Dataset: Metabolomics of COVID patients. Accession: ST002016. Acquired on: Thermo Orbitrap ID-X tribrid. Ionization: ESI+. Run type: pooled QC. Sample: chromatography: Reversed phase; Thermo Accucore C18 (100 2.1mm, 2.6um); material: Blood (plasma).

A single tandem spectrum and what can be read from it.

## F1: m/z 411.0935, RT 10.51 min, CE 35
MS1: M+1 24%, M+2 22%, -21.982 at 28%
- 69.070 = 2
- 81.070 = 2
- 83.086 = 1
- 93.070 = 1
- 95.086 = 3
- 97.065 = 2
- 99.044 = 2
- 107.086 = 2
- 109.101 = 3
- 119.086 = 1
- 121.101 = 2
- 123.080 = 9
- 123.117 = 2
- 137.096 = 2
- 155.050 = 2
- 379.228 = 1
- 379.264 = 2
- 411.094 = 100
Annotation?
Low-mass fragments fit 137.096 C9H13O+, 123.117 C9H15+, 123.080 C8H11O+, 121.101 C9H13+, 119.086 C9H11+, 109.101 C8H13+, 107.086 C8H11+, 99.044 C5H7O2+, 97.065 C6H9O+, 95.086 C7H11+, 93.070 C7H9+, 83.086 C6H11+, 81.070 C6H9+, 69.070 C5H9+. Formula candidates: C19H15N4O7+ (score 0.38, explains 82%).
